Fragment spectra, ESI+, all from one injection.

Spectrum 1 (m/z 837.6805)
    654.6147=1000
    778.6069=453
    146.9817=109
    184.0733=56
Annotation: Likely the lipid SM 42:1;O2 (C47H95N2O6P, [M+Na]+). RT = 66.7 min.
Peak assignments: 146.9817 C2H5NaO4P+; 778.6069 C44H86NNaO6P+ loss of C3H9N

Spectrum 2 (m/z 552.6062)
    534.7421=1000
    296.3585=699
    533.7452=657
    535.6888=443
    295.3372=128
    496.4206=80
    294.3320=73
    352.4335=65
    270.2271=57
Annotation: Reads as inorganic or metal-containing ion. A better scan would help confirm this. RT = 67.9 min

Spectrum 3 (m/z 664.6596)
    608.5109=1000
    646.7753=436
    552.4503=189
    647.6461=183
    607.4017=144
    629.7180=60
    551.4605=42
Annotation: Reads as inorganic or metal-containing ion. RT = 66.3 min

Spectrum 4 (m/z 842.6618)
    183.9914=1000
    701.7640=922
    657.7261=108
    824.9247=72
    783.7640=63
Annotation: Tentative composition C48H93NO8P+. RT = 65.7 min.
Peak assignments: 183.9914 C7H5O4P+•; 657.7261 C47H93+

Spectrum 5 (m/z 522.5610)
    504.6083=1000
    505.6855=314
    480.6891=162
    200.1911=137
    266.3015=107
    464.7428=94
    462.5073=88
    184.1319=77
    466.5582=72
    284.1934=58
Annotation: Reads as inorganic or metal-containing ion. RT = 64.4 min

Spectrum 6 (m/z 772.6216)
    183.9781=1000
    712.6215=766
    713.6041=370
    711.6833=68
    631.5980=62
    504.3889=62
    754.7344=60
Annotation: Tentative composition C44H87NO7P+. A better scan would help confirm this. RT = 65.7 min

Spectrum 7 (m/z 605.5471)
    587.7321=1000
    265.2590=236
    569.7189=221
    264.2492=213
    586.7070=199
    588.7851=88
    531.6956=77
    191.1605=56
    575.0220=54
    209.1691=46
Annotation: Tentative composition C37H74NaO4+. Another ion of the same compound would help confirm this. RT = 65.2 min

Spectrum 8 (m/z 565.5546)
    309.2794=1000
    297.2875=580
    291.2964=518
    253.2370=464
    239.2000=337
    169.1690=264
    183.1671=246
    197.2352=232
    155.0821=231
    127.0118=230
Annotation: Fragments with one fitting formula: 169.1690 C10H21N2+. RT = 65.1 min

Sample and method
Organism or sample type: Homo sapiens
Instrument: LTQ Orbitrap Velos
Treatment: icMERS-CoV infection
Material: primary lung fibroblasts
Time: 48 h
Method: lipidomics LC-MS/MS, positive mode, HSS T3, LTQ Orbitrap Velos
Dataset: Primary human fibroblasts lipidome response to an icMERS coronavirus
